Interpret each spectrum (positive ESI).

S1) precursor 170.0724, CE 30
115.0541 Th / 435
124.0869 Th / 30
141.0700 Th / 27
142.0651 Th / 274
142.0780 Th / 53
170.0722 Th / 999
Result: Precursor loses CO to 142.0780. Fragments with one fitting formula: 142.0651 C10H8N+, 141.0700 C11H9+, 115.0541 C9H7+.

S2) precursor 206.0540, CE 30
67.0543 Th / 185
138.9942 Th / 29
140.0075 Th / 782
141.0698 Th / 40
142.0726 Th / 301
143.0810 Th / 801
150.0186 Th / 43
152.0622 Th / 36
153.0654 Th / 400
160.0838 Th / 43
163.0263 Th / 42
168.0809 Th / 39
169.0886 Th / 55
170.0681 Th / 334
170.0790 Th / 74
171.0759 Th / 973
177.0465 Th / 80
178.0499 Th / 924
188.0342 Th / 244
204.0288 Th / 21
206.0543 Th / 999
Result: Best ion formula, uncertain: C12H11ClN+. The selected precursor is its M+2 isotope peak.

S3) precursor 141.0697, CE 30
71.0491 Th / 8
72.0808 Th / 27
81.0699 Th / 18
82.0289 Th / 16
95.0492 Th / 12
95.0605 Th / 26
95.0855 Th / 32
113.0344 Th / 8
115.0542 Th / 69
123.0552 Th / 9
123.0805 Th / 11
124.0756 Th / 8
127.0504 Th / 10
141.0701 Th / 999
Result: Best ion formula, uncertain: C11H9+.

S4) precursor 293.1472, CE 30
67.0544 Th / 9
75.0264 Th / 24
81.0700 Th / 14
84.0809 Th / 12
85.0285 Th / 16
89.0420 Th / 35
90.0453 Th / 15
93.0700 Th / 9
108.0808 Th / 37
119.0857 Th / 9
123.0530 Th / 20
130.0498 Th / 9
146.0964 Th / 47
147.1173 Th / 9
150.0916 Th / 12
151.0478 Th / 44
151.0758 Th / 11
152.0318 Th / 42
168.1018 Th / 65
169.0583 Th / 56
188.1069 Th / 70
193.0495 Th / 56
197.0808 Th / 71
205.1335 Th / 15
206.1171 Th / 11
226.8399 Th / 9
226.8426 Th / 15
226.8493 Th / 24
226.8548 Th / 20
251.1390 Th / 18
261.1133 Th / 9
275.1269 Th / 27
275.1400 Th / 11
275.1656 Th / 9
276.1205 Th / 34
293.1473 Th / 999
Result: Precursor loses NH3 to 276.1205. Best ion formula, uncertain: C13H22N2NaO4+. Class: Carboxylic acids and derivatives. (p = 0.57).

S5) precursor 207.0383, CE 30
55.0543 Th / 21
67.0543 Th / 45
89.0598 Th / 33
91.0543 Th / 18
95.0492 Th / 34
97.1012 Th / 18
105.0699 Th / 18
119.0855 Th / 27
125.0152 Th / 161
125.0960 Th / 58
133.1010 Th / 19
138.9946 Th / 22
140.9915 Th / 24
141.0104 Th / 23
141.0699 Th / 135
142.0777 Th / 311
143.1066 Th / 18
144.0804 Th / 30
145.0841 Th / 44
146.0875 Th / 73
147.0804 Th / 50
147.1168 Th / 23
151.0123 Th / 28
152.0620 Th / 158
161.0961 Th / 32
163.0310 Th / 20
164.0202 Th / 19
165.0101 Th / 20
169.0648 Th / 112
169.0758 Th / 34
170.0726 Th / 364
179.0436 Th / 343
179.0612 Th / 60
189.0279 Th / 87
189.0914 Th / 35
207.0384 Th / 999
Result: Precursor loses H2O to 189.0279, CO to 179.0436. Fragments with one fitting formula: 55.0543 C4H7+.

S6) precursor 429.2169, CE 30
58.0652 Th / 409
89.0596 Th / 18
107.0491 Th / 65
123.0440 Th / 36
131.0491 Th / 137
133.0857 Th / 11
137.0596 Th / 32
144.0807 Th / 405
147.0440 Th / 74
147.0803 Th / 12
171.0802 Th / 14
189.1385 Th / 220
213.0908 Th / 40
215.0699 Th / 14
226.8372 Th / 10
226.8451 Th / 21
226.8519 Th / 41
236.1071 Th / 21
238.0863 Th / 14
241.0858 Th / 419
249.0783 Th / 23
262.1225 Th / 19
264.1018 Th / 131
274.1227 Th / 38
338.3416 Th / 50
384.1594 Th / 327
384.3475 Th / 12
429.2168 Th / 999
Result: Precursor loses C2H7N to 384.1594. Best ion formula, uncertain: C27H29N2O3+. (p = 0.57).

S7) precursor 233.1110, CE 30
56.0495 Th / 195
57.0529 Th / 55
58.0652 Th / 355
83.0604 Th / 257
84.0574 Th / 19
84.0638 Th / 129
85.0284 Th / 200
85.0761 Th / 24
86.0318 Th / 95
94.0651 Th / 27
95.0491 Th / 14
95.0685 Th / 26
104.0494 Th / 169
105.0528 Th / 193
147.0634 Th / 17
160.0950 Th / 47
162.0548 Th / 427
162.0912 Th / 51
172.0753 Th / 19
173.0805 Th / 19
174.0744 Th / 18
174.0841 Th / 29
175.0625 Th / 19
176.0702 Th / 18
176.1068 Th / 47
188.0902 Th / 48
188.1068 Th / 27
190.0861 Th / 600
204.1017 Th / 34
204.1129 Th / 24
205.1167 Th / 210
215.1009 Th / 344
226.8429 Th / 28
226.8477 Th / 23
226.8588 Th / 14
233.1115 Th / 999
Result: Precursor loses H2O to 215.1009, CO to 205.1167. [M+H]+ of C12H13N3O2; best candidate, uncertain: 4-Formylaminoantipyrine, Cc1c(NC=O)c(=O)n(-c2ccccc2)n1C. Class: Azoles. The selected precursor is its M+1 isotope peak. (p = 0.55).

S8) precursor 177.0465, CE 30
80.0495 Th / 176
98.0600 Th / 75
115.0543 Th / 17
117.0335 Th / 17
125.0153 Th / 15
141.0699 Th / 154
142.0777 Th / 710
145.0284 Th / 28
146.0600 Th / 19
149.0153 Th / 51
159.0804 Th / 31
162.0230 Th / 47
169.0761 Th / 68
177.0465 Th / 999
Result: Precursor loses HCl to 141.0699. Best ion formula, uncertain: C11H10Cl+. Possibly formed in the source. (p = 0.51).

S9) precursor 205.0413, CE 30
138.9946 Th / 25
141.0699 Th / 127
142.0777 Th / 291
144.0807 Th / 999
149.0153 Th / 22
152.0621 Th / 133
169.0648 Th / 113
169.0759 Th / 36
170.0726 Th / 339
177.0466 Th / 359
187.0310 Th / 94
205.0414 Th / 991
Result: Precursor loses CO to 177.0466, HCl to 169.0648. Best ion formula, uncertain: C12H10ClO+. Possibly formed in the source. (p = 0.58).

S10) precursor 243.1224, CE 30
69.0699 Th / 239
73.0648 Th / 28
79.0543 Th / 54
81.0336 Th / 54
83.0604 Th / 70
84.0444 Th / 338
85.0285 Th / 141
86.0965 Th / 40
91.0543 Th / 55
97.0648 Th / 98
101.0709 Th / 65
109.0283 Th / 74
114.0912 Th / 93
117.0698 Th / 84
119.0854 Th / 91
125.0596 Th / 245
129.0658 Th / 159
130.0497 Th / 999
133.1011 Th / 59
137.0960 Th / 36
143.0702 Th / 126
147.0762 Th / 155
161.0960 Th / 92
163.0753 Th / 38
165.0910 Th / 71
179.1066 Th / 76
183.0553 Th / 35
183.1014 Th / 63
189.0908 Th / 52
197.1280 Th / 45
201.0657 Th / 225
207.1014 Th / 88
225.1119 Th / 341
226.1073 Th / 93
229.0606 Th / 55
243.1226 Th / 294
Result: Precursor loses H2O to 225.1119. Best ion formula, uncertain: C12H19O5+. This spectrum alone may not be enough to confirm it.

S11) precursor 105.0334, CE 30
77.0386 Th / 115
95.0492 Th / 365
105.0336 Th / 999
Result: Precursor loses CO to 77.0386. Best ion formula, uncertain: C7H5O+. Possibly formed in the source.

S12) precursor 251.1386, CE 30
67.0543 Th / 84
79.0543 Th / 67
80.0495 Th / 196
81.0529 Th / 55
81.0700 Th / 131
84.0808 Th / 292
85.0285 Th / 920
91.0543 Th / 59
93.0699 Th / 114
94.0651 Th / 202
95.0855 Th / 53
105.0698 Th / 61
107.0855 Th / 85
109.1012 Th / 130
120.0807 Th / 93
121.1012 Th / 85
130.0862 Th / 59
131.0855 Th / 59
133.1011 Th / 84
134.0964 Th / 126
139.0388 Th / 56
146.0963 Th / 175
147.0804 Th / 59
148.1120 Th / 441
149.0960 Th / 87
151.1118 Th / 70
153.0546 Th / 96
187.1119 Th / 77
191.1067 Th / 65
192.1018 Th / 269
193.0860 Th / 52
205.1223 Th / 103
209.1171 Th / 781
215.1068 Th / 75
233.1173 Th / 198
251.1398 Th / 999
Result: Best ion formula, uncertain: C13H19N2O3+. This ion alone may not settle the call. (p = 0.88).

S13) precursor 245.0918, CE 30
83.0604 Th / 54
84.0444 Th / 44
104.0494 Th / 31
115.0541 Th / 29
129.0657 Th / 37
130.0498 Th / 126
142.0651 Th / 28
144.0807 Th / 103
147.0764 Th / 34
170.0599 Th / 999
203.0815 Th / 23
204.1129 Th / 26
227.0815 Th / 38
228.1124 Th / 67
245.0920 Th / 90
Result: Precursor loses C2H5NO2 to 170.0599. Best ion formula, uncertain: C13H13N2O3+. This spectrum alone may not be enough to confirm it. (p = 0.78).
Ranked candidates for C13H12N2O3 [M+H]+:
  2-[2-(1H-indol-3-yl)-4-oxoazetidin-1-yl]acetic acid, O=C(O)CN1C(=O)CC1c1c[nH]c2ccccc12 0.21
  O=Cn1c2c(c3ccccc31)CC(C(=O)O)NC2 0.03
  something else 0.76

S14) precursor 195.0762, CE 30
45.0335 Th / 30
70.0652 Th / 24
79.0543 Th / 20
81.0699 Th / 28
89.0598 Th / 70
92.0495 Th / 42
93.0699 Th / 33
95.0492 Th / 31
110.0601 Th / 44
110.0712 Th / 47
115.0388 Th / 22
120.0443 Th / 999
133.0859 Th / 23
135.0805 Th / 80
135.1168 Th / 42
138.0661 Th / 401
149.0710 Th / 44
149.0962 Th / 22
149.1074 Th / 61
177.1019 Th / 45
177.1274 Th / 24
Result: Precursor loses C2H5NO2 to 120.0443. [M+H]+ of C9H10N2O3; best candidate, uncertain: 4-Aminohippuric acid, Nc1ccc(C(=O)NCC(=O)O)cc1. (p = 0.58).
Ranked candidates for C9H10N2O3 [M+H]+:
  4-Aminohippuric acid, Nc1ccc(C(=O)NCC(=O)O)cc1 0.58
  4-pyridylacetylglycine, O=C(O)CNC(=O)Cc1ccncc1 0.03
  something else 0.39

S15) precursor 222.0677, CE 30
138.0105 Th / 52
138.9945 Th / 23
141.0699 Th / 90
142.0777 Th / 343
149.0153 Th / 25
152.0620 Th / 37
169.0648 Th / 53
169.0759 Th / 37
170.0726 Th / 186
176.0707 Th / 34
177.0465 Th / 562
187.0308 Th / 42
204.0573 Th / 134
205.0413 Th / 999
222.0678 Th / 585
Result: Precursor loses NH3 to 205.0413, H2O to 204.0573, CH3NO to 177.0465. [M+H]+ of C12H12ClNO, probably Dehydronorketamine, NC1(c2ccccc2Cl)CCC=CC1=O. Class: Benzene and substituted derivatives. (p = 0.74).
Ranked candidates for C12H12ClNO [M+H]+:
  Dehydronorketamine, NC1(c2ccccc2Cl)CCC=CC1=O 0.74
  something else 0.26

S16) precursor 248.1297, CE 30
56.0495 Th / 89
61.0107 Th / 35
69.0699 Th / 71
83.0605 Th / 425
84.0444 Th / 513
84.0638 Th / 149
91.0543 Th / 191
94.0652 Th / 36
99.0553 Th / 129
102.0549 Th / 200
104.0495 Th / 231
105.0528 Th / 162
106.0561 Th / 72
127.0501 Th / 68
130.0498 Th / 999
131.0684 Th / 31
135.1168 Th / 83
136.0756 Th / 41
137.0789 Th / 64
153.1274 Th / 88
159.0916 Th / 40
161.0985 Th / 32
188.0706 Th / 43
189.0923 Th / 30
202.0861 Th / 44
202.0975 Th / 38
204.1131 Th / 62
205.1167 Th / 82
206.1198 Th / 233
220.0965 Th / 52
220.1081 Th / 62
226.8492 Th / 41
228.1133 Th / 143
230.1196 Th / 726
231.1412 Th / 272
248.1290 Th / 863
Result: Precursor loses H2O to 230.1196, C2H2O to 206.1198. Fragments with one fitting formula: 130.0498 C5H8NO3+, 104.0495 C7H6N+, 84.0444 C4H6NO+. Commonly read as 84.0444 (glutamate or glutamine fragment), though other structures fit.
